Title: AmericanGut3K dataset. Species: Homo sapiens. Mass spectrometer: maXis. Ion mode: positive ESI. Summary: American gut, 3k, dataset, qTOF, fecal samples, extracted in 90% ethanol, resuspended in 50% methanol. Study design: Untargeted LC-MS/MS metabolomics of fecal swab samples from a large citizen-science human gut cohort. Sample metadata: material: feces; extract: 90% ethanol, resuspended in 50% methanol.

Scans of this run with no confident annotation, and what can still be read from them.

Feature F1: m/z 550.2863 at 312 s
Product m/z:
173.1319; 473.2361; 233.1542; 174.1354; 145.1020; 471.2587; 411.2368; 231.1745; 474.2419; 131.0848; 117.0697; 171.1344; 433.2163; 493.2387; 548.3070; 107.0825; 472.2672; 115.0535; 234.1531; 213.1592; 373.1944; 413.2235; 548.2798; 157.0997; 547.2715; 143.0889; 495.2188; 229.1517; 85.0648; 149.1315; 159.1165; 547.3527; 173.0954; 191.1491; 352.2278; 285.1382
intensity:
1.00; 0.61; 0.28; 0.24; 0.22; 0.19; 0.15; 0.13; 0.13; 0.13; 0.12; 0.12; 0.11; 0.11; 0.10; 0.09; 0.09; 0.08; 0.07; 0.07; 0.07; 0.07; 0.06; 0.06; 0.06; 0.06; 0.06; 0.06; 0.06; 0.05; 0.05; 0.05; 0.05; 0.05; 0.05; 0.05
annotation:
C13H17+; C23H37O10+ (C2H7NO2 lost); C15H21O2+; -; -; C24H39O9+ (CH5NO3 lost); C22H35O7+; C16H23O+; -; C10H11+; C9H9+; -; -; -; -; -; -; C9H7+; -; -; -; -; -; -; -; -; -; -; C5H9O+; C11H17+; C12H15+; -; C12H13O+; -; C23H30NO2+; -
-> Ion formula probably C25H44NO12+. This scan alone may not settle the call. Confidence 0.84.

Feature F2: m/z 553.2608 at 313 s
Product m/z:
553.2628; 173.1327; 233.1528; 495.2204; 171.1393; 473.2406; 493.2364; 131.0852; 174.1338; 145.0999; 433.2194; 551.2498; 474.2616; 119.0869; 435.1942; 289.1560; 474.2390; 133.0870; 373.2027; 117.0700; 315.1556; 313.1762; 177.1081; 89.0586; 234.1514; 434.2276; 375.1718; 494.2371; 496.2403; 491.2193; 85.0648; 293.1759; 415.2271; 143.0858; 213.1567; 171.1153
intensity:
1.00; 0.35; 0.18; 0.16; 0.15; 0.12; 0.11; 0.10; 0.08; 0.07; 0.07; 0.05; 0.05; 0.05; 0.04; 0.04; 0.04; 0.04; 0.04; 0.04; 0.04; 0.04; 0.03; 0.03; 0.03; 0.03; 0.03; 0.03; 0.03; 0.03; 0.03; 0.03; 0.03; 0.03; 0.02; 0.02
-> Ion formula probably C26H42NaO11+. This scan alone may not settle the call.

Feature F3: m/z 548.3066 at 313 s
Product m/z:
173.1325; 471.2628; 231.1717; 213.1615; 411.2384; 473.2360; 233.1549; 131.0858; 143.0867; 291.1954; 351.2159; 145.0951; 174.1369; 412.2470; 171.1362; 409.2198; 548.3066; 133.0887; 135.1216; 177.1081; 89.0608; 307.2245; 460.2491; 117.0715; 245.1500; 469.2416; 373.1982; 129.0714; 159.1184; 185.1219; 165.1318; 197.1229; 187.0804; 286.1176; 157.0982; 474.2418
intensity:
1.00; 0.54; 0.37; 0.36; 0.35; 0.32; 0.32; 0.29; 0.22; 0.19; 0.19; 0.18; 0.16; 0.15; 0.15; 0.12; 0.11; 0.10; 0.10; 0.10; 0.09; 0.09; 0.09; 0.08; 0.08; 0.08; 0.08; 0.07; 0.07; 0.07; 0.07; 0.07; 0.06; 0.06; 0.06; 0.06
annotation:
C13H17+; -; -; -; C22H35O7+; C23H37O10+ (C3H9NO lost); -; C10H11+; -; C18H27O3+; C20H31O5+; -; -; C25H34NO4+; -; -; C26H46NO11+ (precursor); -; -; -; -; C19H31O3+; -; -; -; C24H37O9+ (C2H9NO2 lost); -; -; -; -; -; -; -; -; -; -
-> Ion formula probably C26H46NO11+. Another ion of the same compound would help confirm this. Confidence 0.79.
